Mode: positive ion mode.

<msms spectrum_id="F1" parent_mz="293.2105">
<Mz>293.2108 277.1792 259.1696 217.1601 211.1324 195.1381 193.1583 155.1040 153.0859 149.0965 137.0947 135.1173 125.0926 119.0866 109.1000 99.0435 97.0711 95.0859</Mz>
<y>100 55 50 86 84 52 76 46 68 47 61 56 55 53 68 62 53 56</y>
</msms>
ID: Tentative composition C18H29O3+. It comes off at 3.8 min.

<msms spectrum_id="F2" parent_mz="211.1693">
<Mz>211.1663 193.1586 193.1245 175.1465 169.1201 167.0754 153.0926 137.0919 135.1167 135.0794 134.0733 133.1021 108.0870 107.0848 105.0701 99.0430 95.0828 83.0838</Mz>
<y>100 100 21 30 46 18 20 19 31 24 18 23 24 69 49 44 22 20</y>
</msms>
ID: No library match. Tentative formulas, best first: C13H23O2+ (39% of fragment height). Under C13H23O2+: main product ions: 193.1586 C13H21O+, 135.1167 C10H15+, 133.1021 C10H13+, 107.0848 C8H11+, 105.0701 C8H9+, 99.0430 C5H7O2+. Losses from the precursor: H2O to 193.1586. It comes off at 3.8 min.

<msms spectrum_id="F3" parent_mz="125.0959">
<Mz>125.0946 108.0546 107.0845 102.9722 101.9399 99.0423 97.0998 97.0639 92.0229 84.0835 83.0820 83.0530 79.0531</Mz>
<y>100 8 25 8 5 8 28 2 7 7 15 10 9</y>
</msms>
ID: C8H13O+; most likely C8H12O as [M+H]+. No structure assigned. It comes off at 3.8 min.

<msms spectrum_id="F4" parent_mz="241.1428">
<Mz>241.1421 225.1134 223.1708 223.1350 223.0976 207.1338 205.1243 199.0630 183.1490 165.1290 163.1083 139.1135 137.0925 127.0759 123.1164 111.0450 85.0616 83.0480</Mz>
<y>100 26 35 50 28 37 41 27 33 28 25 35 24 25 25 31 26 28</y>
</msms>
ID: Tentative composition C13H21O4+. This scan alone may not settle the call. Much of the strong signal is not assigned to this ion. It comes off at 3.8 min.

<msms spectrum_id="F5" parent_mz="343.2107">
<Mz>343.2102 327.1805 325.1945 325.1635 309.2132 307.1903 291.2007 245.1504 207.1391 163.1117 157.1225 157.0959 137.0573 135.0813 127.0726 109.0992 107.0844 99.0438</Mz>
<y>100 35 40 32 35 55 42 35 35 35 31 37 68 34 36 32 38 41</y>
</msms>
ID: Tentative composition C18H31O6+. This scan alone may not settle the call. Much of the strong signal is not assigned to this ion. It comes off at 3.8 min.

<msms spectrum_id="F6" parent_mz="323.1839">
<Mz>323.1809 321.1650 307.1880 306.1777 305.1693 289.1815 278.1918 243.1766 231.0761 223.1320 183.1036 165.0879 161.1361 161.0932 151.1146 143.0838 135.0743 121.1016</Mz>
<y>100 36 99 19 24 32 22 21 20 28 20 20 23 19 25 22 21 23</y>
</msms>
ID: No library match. No confident formula. Fragments with one fitting formula: 121.1016 C9H13+. It comes off at 3.8 min.

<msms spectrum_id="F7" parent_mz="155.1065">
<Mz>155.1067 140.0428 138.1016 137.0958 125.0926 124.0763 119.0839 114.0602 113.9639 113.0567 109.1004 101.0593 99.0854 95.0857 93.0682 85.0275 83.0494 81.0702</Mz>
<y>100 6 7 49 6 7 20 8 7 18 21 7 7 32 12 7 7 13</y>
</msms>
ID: C9H15O2+; most likely C9H14O2 as [M+H]+. No structure assigned. It comes off at 3.8 min.
Annotated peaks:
  m/z 81.0702 C6H9+
  m/z 83.0494 C5H7O+
  m/z 85.0275 C4H5O2+
  m/z 95.0857 C7H11+
  m/z 101.0593 C5H9O2+
  m/z 109.1004 C8H13+
  m/z 137.0958 C9H13O+
  m/z 155.1067 precursor
Candidates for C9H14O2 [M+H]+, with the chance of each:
  5-pent-1-enyloxolan-2-one, CCCC=CC1CCC(=O)O1: 0.13
  5-(3-methylbut-1-enyl)oxolan-2-one, CC(C)C=CC1CCC(=O)O1: 0.04
  something else: 0.83

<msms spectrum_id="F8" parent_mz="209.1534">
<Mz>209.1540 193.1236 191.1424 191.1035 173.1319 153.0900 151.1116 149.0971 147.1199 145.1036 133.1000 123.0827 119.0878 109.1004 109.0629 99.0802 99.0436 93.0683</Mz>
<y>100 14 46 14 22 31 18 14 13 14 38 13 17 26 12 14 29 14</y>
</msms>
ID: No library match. No confident formula. Losses from the precursor: H2O to 191.1424, 2 H2O to 173.1319, C4H8 to 153.0900. Fragments with one fitting formula: 149.0971 C10H13O+, 109.1004 C8H13+. It comes off at 3.9 min.

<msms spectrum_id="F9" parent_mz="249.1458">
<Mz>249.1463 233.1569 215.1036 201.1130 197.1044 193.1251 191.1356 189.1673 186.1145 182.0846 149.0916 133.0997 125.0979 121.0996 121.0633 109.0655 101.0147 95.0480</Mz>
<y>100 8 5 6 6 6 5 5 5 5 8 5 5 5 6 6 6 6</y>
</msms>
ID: Ion formula C13H22NaO3+; adduct and structure open. Another ion of the same compound would help confirm this. It comes off at 3.9 min.

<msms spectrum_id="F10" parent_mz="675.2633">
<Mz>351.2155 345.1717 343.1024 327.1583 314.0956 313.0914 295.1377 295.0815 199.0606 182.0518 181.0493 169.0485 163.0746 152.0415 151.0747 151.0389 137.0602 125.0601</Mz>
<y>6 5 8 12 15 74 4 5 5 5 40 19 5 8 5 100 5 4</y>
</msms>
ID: Tentatively COc1cc(CC(CO)C(CO)Cc2ccc(OC3OC(COC(=O)c4ccc(O)c(OC)c4)C(O)C(O)C3O)c(OC)c2)ccc1O or a related isomer (C34H42O14, [M+H]+). Class: Lignan glycosides. It comes off at 3.9 min.
Annotated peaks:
  m/z 125.0601 C7H9O2+
  m/z 137.0602 C8H9O2+
  m/z 151.0389 C8H7O3+
  m/z 151.0747 C9H11O2+
  m/z 163.0746 C10H11O2+
  m/z 169.0485 C8H9O4+
  m/z 181.0493 C9H9O4+
  m/z 199.0606 C9H11O5+
  m/z 295.0815 C14H15O7+
  m/z 295.1377 C12H23O8+
  m/z 313.0914 C14H17O8+
  m/z 327.1583 C20H23O4+
  m/z 343.1024 C15H19O9+
  m/z 345.1717 C20H25O5+
  m/z 351.2155 C20H31O5+
Candidates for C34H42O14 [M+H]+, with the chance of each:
  COc1cc(CC(CO)C(CO)Cc2ccc(OC3OC(COC(=O)c4ccc(O)c(OC)c4)C(O)C(O)C3O)c(OC)c2)ccc1O: 0.57
  something else: 0.43

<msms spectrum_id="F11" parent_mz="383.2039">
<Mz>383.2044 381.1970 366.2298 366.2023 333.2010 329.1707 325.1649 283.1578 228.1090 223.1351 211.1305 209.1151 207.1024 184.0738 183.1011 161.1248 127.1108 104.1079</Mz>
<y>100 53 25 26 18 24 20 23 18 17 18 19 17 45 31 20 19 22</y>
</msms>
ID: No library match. No confident formula. Losses from the precursor: 3 H2O to 329.1707. Fragments with one fitting formula: 104.1079 C5H14NO+. Possible markers: 104.1079 (choline). It comes off at 3.9 min.

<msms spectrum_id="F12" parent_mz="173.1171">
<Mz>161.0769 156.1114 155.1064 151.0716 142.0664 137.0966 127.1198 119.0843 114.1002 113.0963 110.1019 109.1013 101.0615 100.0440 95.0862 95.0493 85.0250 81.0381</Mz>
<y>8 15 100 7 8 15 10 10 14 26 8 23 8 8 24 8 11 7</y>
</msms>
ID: C9H17O3+; most likely C9H16O3 as [M+H]+. No structure assigned. It comes off at 3.9 min.
Annotated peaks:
  m/z 95.0493 C6H7O+
  m/z 95.0862 C7H11+
  m/z 109.1013 C8H13+
  m/z 113.0963 C7H13O+
  m/z 137.0966 C9H13O+
  m/z 155.1064 C9H15O2+

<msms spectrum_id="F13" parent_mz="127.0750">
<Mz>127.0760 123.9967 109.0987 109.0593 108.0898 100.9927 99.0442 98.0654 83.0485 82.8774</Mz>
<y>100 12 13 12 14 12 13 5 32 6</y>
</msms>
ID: Tentative composition C7H11O2+. It comes off at 3.9 min.

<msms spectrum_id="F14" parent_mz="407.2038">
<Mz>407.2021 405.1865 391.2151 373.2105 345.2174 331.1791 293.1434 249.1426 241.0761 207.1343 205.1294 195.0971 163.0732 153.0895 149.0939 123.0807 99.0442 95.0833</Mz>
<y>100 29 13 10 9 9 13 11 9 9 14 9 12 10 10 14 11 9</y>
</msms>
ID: Tentative composition C20H32NaO7+. The call may need more than this one scan. It comes off at 3.9 min.

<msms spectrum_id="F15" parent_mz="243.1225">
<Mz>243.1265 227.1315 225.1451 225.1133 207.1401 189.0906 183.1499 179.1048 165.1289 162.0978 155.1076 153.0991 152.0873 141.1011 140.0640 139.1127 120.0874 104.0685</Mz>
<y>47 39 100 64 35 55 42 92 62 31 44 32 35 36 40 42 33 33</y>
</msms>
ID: Tentative composition C12H19O5+. Much of the strong signal is not assigned to this ion. It comes off at 3.9 min.

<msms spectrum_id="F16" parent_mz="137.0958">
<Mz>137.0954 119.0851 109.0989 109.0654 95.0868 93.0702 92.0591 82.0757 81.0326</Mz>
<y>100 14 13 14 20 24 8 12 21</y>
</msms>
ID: C9H13O+; most likely C9H12O as [M+H]+. No structure assigned. It comes off at 3.9 min.
Annotated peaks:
  m/z 81.0326 C5H5O+
  m/z 93.0702 C7H9+
  m/z 109.0654 C7H9O+
  m/z 119.0851 C9H11+
  m/z 137.0954 precursor
Candidates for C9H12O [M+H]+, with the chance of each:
  2-(4-methylcyclohexa-1,5-dien-1-yl)acetaldehyde, CC1C=CC(CC=O)=CC1: 0.08
  3-methylidenebicyclo[2.2.2]octan-2-one, C=C1C(=O)C2CCC1CC2: 0.05
  4-prop-1-en-2-ylcyclohex-2-en-1-one, C=C(C)C1C=CC(=O)CC1 (in silico): 0.04
  something else: 0.83

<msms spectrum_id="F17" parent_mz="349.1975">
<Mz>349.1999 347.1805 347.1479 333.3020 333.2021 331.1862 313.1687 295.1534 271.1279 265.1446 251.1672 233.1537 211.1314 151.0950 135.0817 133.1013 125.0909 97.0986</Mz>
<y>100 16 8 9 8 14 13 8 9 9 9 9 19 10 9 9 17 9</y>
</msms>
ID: Tentative composition C18H30NaO5+. Another ion of the same compound would help confirm this. It comes off at 4.0 min.

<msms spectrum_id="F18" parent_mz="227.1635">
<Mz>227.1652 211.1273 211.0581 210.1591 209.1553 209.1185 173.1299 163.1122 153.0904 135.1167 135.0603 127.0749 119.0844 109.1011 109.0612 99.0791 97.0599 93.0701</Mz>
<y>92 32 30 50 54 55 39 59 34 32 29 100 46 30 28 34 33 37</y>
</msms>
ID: Tentative composition C13H23O3+. It comes off at 4.0 min.

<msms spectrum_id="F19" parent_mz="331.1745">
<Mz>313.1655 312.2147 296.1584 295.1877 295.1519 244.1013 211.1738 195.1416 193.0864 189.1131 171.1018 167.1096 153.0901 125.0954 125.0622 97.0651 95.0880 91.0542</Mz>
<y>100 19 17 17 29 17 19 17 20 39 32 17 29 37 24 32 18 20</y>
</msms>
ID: Tentative composition C16H27O7+. The call may need more than this one scan. It comes off at 4.0 min.

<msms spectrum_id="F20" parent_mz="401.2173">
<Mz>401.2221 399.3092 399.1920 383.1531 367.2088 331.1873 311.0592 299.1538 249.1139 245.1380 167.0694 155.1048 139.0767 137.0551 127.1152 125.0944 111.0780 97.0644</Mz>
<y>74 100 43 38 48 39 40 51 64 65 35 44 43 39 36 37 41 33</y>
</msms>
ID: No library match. No confident formula. It comes off at 4.0 min.

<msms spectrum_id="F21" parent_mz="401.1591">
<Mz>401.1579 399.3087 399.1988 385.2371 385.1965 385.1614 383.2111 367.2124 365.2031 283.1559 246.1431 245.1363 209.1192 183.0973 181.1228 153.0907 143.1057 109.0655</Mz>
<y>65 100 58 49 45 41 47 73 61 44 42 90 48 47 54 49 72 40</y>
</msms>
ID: Tentative composition C22H25O7+. This scan alone may not settle the call. It comes off at 4.0 min.

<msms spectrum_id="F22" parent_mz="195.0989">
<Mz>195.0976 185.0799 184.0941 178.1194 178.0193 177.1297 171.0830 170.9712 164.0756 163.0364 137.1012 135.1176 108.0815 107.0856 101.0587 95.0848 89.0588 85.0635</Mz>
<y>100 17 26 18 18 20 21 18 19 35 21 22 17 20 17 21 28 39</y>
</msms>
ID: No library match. No confident formula. Fragments with one fitting formula: 95.0848 C7H11+, 89.0588 C4H9O2+. Possible markers: 89.0588 (polyethylene glycol unit). It comes off at 4.0 min.

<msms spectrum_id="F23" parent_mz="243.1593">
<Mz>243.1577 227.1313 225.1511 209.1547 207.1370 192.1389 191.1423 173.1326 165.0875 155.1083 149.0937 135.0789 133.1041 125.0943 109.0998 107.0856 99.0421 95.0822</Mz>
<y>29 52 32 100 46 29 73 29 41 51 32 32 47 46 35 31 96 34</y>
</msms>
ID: Tentative composition C13H23O4+. Much of the strong signal is not assigned to this ion. It comes off at 4.1 min.

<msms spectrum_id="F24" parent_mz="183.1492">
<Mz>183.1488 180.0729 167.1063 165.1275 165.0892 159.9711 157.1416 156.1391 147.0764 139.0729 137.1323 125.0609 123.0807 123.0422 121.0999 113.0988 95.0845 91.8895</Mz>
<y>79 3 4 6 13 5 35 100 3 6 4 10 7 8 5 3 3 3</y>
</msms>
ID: C10H19N2O+; most likely C10H18N2O as [M+H]+. No structure assigned. It comes off at 4.1 min.
Annotated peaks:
  m/z 123.0807 C8H11O+
  m/z 156.1391 C9H18NO+
  m/z 183.1488 precursor

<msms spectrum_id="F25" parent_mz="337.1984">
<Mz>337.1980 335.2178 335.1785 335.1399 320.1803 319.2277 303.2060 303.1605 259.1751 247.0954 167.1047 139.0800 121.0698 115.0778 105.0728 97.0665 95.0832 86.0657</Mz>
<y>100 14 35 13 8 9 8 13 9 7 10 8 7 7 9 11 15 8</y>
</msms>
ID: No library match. No confident formula. It comes off at 4.1 min.

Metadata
Listed for the study as a whole: Homo sapiens, environmental samples
MS platform: maXis
Preparation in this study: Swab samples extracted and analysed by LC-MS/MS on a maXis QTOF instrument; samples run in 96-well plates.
Sample: material: house wall surface
Dataset: Amazon skin and environmental samples
Keywords: Amazon, skin, environment
